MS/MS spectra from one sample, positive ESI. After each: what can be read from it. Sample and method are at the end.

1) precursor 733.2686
58.042 4
67.055 8 C5H7+
73.029 35 C3H5O2+
73.065 7 C4H9O+
79.054 4 C6H7+
80.054 9
81.070 13 C6H9+
87.044 27 C4H7O2+
89.060 100 C4H9O2+
90.063 4
102.068 9
103.039 7 C4H7O3+
109.101 8 C8H13+
117.091 6 C6H13O2+
123.117 4 C9H15+
124.081 4
133.086 51
155.107 8 C9H15O2+
177.112 16
193.050 5 C10H9O4+
213.149 96 C12H21O3+
214.152 15
229.144 11 C12H21O4+
239.164 5 C14H23O3+
243.159 6 C13H23O4+
447.346 6
733.268 7 C34H46NaO16+ precursor
Annotation: C34H46NaO16+; most likely C34H46O16 as [M+Na]+. No structure assigned. Another ion of the same compound would help confirm this. tR 4.8 min.

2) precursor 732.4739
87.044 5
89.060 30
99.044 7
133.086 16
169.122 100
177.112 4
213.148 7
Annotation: Small ions: 99.044 C5H7O2+, 89.060 C4H9O2+, 87.044 C4H7O2+. Formula candidates: C34H70NO15+, score 0.45. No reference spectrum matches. tR 5.0 min.

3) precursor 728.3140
67.055 6 C5H7+
73.029 16 C3H5O2+
73.065 8 C4H9O+
80.055 5
87.044 30 C4H7O2+
89.060 100 C4H9O2+
91.054 4 C7H7+
102.068 7
103.039 6 C4H7O3+
131.086 5 C10H11+
133.086 49
149.023 5 C8H5O3+
177.112 15
188.103 5
193.050 16 C10H9O4+
221.139 5 C10H21O5+
385.092 65 C20H17O8+
429.118 17
447.347 7 C28H47O4+
Annotation: C34H50NO16+; most likely C34H46O16 as [M+NH4]+. No structure assigned. tR 4.8 min.

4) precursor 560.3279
59.050 5 C3H7O+
73.029 6 C3H5O2+
73.065 4 C4H9O+
87.044 39 C4H7O2+
89.060 100 C4H9O2+
103.039 43 C4H7O3+
111.044 8 C6H7O2+
115.075 6 C6H11O2+
131.070 9 C6H11O3+
133.086 56
143.034 4 C6H7O4+
145.050 9 C6H9O4+
147.065 7 C6H11O4+
155.070 36 C8H11O3+
173.081 72 C8H13O4+
175.097 5 C8H15O4+
177.112 13
217.107 14 C10H17O5+
261.133 13 C12H21O6+
305.159 6 C14H25O7+
447.347 5
Annotation: Tentatively O=C(O)CCCCC(=O)OCCOCCOCCOCCOCCOCCOCCOCCOCCO or a related isomer (C24H46O13, [M+NH4]+). tR 3.4 min.
Candidates for C24H46O13 [M+NH4]+, with the chance of each: O=C(O)CCCCC(=O)OCCOCCOCCOCCOCCOCCOCCOCCOCCO 0.42; none of these 0.58

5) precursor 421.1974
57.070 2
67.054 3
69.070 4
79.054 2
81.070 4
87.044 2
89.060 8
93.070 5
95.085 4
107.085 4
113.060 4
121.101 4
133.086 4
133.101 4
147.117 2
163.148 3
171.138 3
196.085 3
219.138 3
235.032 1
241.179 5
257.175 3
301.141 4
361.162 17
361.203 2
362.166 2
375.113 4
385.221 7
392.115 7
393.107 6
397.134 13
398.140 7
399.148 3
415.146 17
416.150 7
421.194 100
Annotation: Losses from the precursor: HCl to 385.221. Small ions: 163.148 C12H19+, 147.117 C11H15+, 121.101 C9H13+, 113.060 C6H9O2+, 107.085 C8H11+, 95.085 C7H11+, 93.070 C7H9+, 89.060 C4H9O2+, 87.044 C4H7O2+, 81.070 C6H9+, 79.054 C6H7+, 69.070 C5H9+, 67.054 C5H7+, 57.070 C4H9+. Formula: undetermined. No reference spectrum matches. tR 5.0 min.

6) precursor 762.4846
67.055 5 C5H7+
73.029 6 C3H5O2+
87.044 5 C4H7O2+
89.060 28 C4H9O2+
109.101 7 C8H13+
133.086 15
199.133 100 C11H19O3+
Annotation: Ion formula probably C35H72NO16+. tR 4.5 min.

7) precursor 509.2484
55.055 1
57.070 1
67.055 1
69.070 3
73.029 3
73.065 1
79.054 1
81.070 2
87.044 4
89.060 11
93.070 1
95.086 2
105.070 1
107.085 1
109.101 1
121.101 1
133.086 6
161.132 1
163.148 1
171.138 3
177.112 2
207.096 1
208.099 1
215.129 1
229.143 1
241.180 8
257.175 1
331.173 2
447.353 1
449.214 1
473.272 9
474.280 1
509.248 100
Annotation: Losses from the precursor: HCl to 473.272. Small ions: 163.148 C12H19+, 161.132 C12H17+, 121.101 C9H13+, 109.101 C8H13+, 107.085 C8H11+, 105.070 C8H9+, 95.086 C7H11+, 93.070 C7H9+, 89.060 C4H9O2+, 87.044 C4H7O2+, 81.070 C6H9+, 79.054 C6H7+, 73.065 C4H9O+, 73.029 C3H5O2+, 69.070 C5H9+, 67.055 C5H7+, 57.070 C4H9+, 55.055 C4H7+. Formula: undetermined. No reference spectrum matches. tR 5.0 min.

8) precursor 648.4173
73.029 6 C3H5O2+
87.044 5 C4H7O2+
89.060 24 C4H9O2+
109.101 6 C8H13+
133.086 12
199.133 100 C11H19O3+
200.136 4
Annotation: C29H62NO14+; most likely C29H58O14 as [M+NH4]+. No structure assigned. A better scan would help confirm this. tR 4.4 min.
Candidates for C29H58O14 [M+NH4]+, with the chance of each: CCC(C)C(=O)OCCOCCOCCOCCOCCOCCOCCOCCOCCOCCOCCOCCO 0.15; CC(C)CC(=O)OCCOCCOCCOCCOCCOCCOCCOCCOCCOCCOCCOCCO (in silico) 0.05; CCCCC(=O)OCCOCCOCCOCCOCCOCCOCCOCCOCCOCCOCCOCCO (in silico) 0.04; none of these 0.76

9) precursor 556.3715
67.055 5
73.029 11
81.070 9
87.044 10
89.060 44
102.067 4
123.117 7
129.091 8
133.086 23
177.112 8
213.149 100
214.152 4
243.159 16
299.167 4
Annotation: Small ions: 129.091 C7H13O2+, 123.117 C9H15+, 89.060 C4H9O2+, 87.044 C4H7O2+, 81.070 C6H9+, 73.029 C3H5O2+. Formula: undetermined. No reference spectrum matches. tR 4.6 min.

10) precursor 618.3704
57.034 6 C3H5O+
67.016 5
69.070 4 C5H9+
73.029 7 C3H5O2+
73.065 4 C4H9O+
87.044 20 C4H7O2+
89.060 100 C4H9O2+
90.063 6
101.060 6 C5H9O2+
125.060 6 C7H9O2+
131.070 4 C6H11O3+
133.086 58
134.089 5
143.070 7 C7H11O3+
144.076 4
166.090 7
169.086 15 C9H13O3+
177.112 14
185.117 6 C10H17O3+
187.096 71 C9H15O4+
188.103 8
231.123 25 C11H19O5+
275.149 12 C13H23O6+
319.175 4 C15H27O7+
447.345 5
Annotation: C27H56NO14+; most likely C27H52O14 as [M+NH4]+. No structure assigned. A better scan would help confirm this. tR 3.7 min.
Candidates for C27H52O14 [M+NH4]+, with the chance of each: O=C(O)CCCCCC(=O)OCCOCCOCCOCCOCCOCCOCCOCCOCCOCCO (in silico) 0.13; none of these 0.87

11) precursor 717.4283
67.016 6
73.029 8 C3H5O2+
73.065 9 C4H9O+
87.044 15 C4H7O2+
89.060 100 C4H9O2+
90.063 4
133.086 51
144.077 10
166.090 12
177.112 15
188.103 11
210.116 9
215.128 37 C11H19O4+
221.138 5 C10H21O5+
232.129 7
254.142 5
259.154 6 C13H23O5+
283.175 6 C12H27O7+
447.347 5
Annotation: Ion formula probably C33H65O16+. Another ion of the same compound would help confirm this. tR 4.3 min.

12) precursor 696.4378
87.044 16 C4H7O2+
89.060 100 C4H9O2+
131.070 4 C6H11O3+
133.086 53
177.112 13
Annotation: Tentatively HO-PEG15-OH, OCCOCCOCCOCCOCCOCCOCCOCCOCCOCCOCCOCCOCCOCCOCCO (C30H62O16, [M+NH4]+). tR 3.2 min.
Candidates for C30H62O16 [M+NH4]+, with the chance of each: HO-PEG15-OH, OCCOCCOCCOCCOCCOCCOCCOCCOCCOCCOCCOCCOCCOCCOCCO 0.67; none of these 0.33

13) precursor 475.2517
67.054 6 C5H7+
73.029 6 C3H5O2+
79.054 7 C6H7+
81.070 12 C6H9+
87.044 12 C4H7O2+
89.060 38 C4H9O2+
91.054 7 C7H7+
93.070 7 C7H9+
95.085 11 C7H11+
105.070 10 C8H9+
107.085 8 C8H11+
119.086 15 C9H11+
131.085 8 C10H11+
133.086 16
133.101 6
145.101 10 C11H13+
157.101 8 C12H13+
159.117 25 C12H15+
171.138 14 C10H19O2+
173.132 18 C13H17+
177.112 7
183.116 11 C14H15+
201.127 16 C14H17O+
219.138 46 C14H19O2+
232.928 9
233.069 6
279.157 7 C14H24NaO4+
335.219 6 C18H32NaO4+
369.157 11
370.157 6
387.169 19
388.173 13
429.161 24
435.113 20
453.121 16
475.252 100 C21H40NaO10+ precursor
Annotation: Ion formula probably C21H40NaO10+. Another ion of the same compound would help confirm this. tR 5.0 min.

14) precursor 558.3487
59.050 15 C3H7O+
73.029 22 C3H5O2+
87.044 7 C4H7O2+
89.060 23 C4H9O2+
117.091 5 C6H13O2+
133.086 12
143.107 100 C8H15O2+
171.138 12 C10H19O2+
Annotation: Ion formula probably C25H52NO12+. tR 5.0 min.

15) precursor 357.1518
67.055 1 C5H7+
73.028 1 C3H5O2+
79.054 1 C6H7+
81.070 5 C6H9+
84.960 1
87.044 1 C4H7O2+
89.060 7 C4H9O2+
90.976 5
93.070 2 C7H9+
95.085 4 C7H11+
98.975 1
101.059 1 C5H9O2+
107.085 2 C8H11+
116.986 1
117.070 2 C9H9+
119.085 1 C9H11+
133.085 3
135.117 1 C10H15+
137.132 3 C10H17+
159.117 3 C12H15+
171.062 1
187.096 4 C9H15O4+
193.065 2 C14H9O+
205.056 1
220.935 3
275.061 3
288.922 1
293.073 3
297.134 1 C15H21O6+ (H5NaO2 lost)
297.167 12
299.145 3 C13H24NaO6+ (C2H2O2 lost)
312.881 1
328.887 1
329.889 1
339.141 4 C15H24NaO7+ (H2O lost)
357.152 100 C15H26NaO8+ precursor
Annotation: Ion formula probably C15H26NaO8+. Another ion of the same compound would help confirm this. tR 3.8 min.

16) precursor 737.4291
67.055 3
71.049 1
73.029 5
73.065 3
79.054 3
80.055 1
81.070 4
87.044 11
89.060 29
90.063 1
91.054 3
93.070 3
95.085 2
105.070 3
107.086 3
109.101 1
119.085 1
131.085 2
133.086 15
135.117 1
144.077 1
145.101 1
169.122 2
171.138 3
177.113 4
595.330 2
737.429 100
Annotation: Small ions: 171.138 C10H19O2+, 131.085 C10H11+, 109.101 C8H13+, 107.086 C8H11+, 105.070 C8H9+, 95.085 C7H11+, 93.070 C7H9+, 91.054 C7H7+, 89.060 C4H9O2+, 87.044 C4H7O2+, 81.070 C6H9+, 79.054 C6H7+, 73.065 C4H9O+, 73.029 C3H5O2+, 67.055 C5H7+. Formula candidates: C36H65O15+, score 0.16. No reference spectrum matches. tR 5.0 min.

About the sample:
Instrument: Q Exactive
Study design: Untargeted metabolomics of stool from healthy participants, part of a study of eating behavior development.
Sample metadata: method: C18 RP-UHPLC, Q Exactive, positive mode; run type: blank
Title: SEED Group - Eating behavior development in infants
Keywords: Metabolomics
